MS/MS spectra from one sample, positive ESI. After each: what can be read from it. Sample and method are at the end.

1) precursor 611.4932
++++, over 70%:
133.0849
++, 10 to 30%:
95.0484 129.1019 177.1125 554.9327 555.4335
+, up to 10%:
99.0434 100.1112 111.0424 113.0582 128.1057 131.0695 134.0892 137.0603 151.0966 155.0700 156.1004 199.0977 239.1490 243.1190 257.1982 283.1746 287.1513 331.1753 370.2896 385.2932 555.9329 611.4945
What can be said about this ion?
Losses from the precursor: C4H8 to 555.4335. Low-mass fragments fit 100.1112 C6H14N+. Observed at 348 s.

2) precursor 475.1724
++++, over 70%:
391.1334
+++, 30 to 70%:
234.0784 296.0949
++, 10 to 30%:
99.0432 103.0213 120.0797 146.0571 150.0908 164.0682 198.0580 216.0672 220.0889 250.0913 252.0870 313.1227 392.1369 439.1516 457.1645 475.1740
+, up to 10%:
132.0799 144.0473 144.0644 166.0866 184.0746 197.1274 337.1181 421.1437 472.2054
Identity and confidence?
Ranked ion formulas (unconfirmed): C20H31N2O9S+ (97% of fragment height). Losses from the precursor: H2O to 457.1645, 2 H2O to 439.1516, C6H10O5 to 313.1227. Observed at 263 s.

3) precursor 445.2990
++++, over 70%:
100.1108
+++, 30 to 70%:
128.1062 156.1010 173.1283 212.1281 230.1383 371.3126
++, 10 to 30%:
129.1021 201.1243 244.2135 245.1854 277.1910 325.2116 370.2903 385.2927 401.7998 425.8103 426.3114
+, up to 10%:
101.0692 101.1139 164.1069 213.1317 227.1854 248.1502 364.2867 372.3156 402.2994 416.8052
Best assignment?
Likely formula C21H40N4O6 ([M+H]+, ion C21H41N4O6+). A better scan would help confirm this. (p = 0.92). Observed at 349 s.
Assigned peaks: 100.1108 = C6H14N+ | 101.0692 = C4H9N2O+ | 128.1062 = C7H14NO+ | 129.1021 = C6H13N2O+ | 156.1010 = C8H14NO2+ | 164.1069 = C10H14NO+ | 173.1283 = C8H17N2O2+ | 212.1281 = C11H18NO3+ | 227.1854 = C11H23N4O+ | 230.1383 = C11H20NO4+ | 245.1854 = C12H25N2O3+ | 248.1502 = C11H22NO5+ | 325.2116 = C17H29N2O4+

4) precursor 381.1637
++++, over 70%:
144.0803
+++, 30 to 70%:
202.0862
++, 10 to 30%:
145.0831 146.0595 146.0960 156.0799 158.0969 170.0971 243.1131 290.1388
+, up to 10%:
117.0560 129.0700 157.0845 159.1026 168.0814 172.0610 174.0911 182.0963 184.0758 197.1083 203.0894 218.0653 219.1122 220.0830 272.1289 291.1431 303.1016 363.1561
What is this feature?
Likely formula C18H24N2O7 ([M+H]+, ion C18H25N2O7+). (p = 0.90). Observed at 197 s.
Assigned peaks: 144.0803 = C10H10N+ | 146.0595 = C9H8NO+ | 146.0960 = C10H12N+ | 156.0799 = C11H10N+ | 158.0969 = C11H12N+ | 168.0814 = C12H10N+ | 170.0971 = C12H12N+ | 172.0610 = C7H10NO4+ | 182.0963 = C13H12N+ | 184.0758 = C12H10NO+ | 202.0862 = C12H12NO2+ | 218.0653 = C8H12NO6+ | 219.1122 = C12H15N2O2+ | 243.1131 = C14H15N2O2+ | 272.1289 = C16H18NO3+ | 290.1388 = C16H20NO4+ loss of C2H5NO3 | 363.1561 = C18H23N2O6+ loss of H2O

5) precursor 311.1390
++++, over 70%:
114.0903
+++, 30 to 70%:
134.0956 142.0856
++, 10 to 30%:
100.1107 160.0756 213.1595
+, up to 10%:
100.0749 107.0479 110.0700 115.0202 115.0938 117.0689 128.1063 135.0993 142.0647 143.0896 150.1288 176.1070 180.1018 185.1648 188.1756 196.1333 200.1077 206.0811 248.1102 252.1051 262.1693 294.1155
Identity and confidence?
Ranked ion formulas (unconfirmed): C15H23N2O3S+ (90% of fragment height). Low-mass fragments fit 100.1107 C6H14N+. Observed at 287 s.

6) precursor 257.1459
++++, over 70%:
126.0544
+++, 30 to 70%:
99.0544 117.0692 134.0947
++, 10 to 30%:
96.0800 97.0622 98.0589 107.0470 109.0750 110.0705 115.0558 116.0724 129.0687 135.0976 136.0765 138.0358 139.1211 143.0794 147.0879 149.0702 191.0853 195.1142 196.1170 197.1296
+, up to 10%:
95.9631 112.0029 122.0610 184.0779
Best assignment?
Ranked ion formulas (unconfirmed): C12H21N2O4+ (71% of fragment height). Observed at 125 s.

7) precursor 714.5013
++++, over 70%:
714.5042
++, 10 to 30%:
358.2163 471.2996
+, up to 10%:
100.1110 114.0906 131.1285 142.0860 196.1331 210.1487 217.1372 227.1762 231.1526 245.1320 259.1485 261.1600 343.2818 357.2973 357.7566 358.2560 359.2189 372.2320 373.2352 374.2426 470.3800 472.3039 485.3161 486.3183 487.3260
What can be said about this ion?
Low-mass fragments fit 131.1285 C5H15N4+, 100.1110 C6H14N+. Observed at 315 s.

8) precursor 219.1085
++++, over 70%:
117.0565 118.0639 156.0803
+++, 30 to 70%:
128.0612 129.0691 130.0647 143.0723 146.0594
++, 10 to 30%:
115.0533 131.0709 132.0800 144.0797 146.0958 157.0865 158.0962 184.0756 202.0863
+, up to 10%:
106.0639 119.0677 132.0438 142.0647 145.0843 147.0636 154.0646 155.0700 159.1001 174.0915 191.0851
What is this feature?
Likely formula C12H14N2O2 ([M+H]+, ion C12H15N2O2+). (p = 0.72). Observed at 129 s.
Assigned peaks: 106.0639 = C7H8N+ | 115.0533 = C9H7+ | 118.0639 = C8H8N+ | 129.0691 = C10H9+ loss of C2H6N2O2 | 130.0647 = C9H8N+ loss of C3H7NO2 | 132.0438 = C8H6NO+ loss of C4H9NO | 132.0800 = C9H10N+ loss of C3H5NO2 | 142.0647 = C10H8N+ loss of C2H7NO2 | 144.0797 = C10H10N+ loss of C2H5NO2 | 146.0594 = C9H8NO+ loss of C3H7NO | 146.0958 = C10H12N+ loss of C2H3NO2 | 154.0646 = C11H8N+ loss of CH7NO2 | 156.0803 = C11H10N+ loss of CH5NO2 | 158.0962 = C11H12N+ loss of CH3NO2 | 174.0915 = C11H12NO+ loss of CH3NO | 184.0756 = C12H10NO+ loss of H2O + NH3 | 202.0863 = C12H12NO2+ loss of NH3

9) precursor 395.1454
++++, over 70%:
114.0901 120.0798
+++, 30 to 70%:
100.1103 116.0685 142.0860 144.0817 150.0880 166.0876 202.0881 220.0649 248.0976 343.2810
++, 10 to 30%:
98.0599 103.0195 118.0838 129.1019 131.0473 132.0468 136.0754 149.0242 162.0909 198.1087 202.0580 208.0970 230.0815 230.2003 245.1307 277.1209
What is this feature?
Low-mass fragments fit 118.0838 C5H12NO2+, 116.0685 C5H10NO2+, 100.1103 C6H14N+. Observed at 269 s.

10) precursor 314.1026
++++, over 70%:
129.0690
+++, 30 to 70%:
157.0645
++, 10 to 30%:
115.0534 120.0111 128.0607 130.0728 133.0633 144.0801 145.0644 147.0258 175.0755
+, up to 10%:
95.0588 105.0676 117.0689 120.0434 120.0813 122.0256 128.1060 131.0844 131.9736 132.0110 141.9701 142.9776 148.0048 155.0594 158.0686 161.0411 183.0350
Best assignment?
Tentative composition C14H20NO5S+. (p = 0.51). Observed at 237 s.
Assigned peaks: 115.0534 = C9H7+ | 120.0111 = C3H6NO2S+ | 120.0434 = C7H6NO+ | 128.1060 = C7H14NO+ | 129.0690 = C10H9+ | 132.0110 = C4H6NO2S+ | 133.0633 = C9H9O+ | 144.0801 = C10H10N+ | 145.0644 = C10H9O+ | 147.0258 = C9H7S+ | 157.0645 = C11H9O+ | 161.0411 = C10H9S+ | 175.0755 = C11H11O2+

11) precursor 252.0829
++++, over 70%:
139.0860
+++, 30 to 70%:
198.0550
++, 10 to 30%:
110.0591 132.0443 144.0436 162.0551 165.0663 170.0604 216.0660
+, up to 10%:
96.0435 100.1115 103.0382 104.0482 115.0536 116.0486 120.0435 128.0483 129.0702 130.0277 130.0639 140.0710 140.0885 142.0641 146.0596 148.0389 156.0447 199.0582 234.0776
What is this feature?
Tentative composition C12H14NO5+. A better scan would help confirm this. (p = 0.83). Observed at 272 s.
Chance of each structure for C12H15NO6 [M+H-H2O]+: 2-(2,3,4,5-tetrahydroxypent-1-enylamino)benzoic acid, O=C(O)c1ccccc1NC=C(O)C(O)C(O)CO, p=0.34 | none of these, p=0.66
Assigned peaks: 96.0435 = C5H6NO+ | 103.0382 = C4H7O3+ | 104.0482 = C7H6N+ | 110.0591 = C6H8NO+ | 115.0536 = C9H7+ | 116.0486 = C8H6N+ | 120.0435 = C7H6NO+ | 128.0483 = C9H6N+ | 129.0702 = C10H9+ | 130.0639 = C9H8N+ | 132.0443 = C8H6NO+ | 142.0641 = C10H8N+ | 144.0436 = C9H6NO+ | 146.0596 = C9H8NO+ | 148.0389 = C8H6NO2+ | 156.0447 = C10H6NO+ loss of C2H8O4 | 162.0551 = C9H8NO2+ loss of C3H6O3 | 170.0604 = C11H8NO+ loss of CH6O4 | 198.0550 = C12H8NO2+ loss of 3 H2O | 216.0660 = C12H10NO3+ loss of 2 H2O

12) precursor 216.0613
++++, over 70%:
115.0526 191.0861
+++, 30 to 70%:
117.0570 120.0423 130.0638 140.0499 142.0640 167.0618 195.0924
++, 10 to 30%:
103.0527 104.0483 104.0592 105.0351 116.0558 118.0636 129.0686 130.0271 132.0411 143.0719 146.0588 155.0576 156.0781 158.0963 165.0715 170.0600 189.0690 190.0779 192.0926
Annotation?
Likely formula C10H11NO3 ([M+Na]+, ion C10H11NNaO3+). This ion alone may not settle the call. (p = 0.71). Observed at 262 s.
Assigned peaks: 132.0411 = C6H7NNaO+ loss of C4H4O2 | 140.0499 = C10H6N+ loss of H5NaO3 | 142.0640 = C10H8N+ loss of H3NaO3 | 146.0588 = C9H8NO+ loss of CH3NaO2

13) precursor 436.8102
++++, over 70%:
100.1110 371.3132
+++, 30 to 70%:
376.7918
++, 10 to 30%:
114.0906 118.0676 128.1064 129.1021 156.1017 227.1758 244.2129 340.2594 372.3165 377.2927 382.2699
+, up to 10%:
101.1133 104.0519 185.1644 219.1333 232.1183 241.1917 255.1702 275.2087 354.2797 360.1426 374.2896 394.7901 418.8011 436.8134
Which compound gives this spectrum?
Losses from the precursor: C2H4O2 to 376.7918. Low-mass fragments fit 100.1110 C6H14N+. Observed at 389 s.

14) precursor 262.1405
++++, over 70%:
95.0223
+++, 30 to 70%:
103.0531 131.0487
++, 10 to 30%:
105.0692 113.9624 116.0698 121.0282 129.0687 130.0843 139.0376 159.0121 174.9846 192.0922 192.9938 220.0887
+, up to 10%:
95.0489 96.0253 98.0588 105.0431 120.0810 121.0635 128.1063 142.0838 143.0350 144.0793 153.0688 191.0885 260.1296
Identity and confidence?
Low-mass fragments fit 116.0698 C5H10NO2+. Observed at 252 s.

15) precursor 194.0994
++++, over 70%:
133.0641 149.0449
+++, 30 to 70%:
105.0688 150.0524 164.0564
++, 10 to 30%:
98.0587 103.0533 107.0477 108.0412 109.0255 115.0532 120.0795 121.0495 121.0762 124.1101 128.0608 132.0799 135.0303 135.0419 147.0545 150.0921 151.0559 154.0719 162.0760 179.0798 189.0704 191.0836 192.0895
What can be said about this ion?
No annotation. Observed at 199 s.

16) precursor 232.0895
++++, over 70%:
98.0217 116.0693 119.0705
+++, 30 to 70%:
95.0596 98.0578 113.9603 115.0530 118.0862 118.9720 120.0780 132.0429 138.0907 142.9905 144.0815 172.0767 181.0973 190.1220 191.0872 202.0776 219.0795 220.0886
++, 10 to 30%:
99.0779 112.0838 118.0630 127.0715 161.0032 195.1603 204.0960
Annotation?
Losses from the precursor: CO to 204.0960, CH2O to 202.0776. Low-mass fragments fit 116.0693 C5H10NO2+. Observed at 106 s.

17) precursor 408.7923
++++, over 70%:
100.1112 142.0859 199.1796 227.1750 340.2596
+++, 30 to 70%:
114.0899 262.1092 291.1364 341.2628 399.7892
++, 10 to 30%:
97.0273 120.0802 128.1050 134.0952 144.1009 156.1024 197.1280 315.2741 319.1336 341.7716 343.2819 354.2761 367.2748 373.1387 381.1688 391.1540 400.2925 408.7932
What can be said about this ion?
Low-mass fragments fit 100.1112 C6H14N+. Observed at 306 s.

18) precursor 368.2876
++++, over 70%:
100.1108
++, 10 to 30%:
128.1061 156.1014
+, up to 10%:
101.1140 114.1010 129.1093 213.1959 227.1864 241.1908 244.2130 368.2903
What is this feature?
Ranked ion formulas (unconfirmed): C20H38N3O3+ (87% of fragment height). Low-mass fragments fit 100.1108 C6H14N+. Observed at 362 s.

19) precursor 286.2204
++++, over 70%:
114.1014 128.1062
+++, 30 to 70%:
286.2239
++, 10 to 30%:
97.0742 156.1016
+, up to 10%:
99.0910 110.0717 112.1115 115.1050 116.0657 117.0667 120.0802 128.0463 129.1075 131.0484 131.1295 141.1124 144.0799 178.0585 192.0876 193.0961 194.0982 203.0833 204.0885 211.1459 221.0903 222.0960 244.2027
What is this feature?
Unknown. Observed at 155 s.

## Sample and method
Sample origin: Photorhabdus or Xenorhabdus
Acquired on: impact
Preparation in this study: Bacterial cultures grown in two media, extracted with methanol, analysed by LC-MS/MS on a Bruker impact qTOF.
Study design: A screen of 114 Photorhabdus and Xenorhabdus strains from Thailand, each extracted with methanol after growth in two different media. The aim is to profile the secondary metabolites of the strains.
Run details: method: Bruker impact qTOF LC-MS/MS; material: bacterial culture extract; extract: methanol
Project: PhotoXeno Thai screen
MassIVE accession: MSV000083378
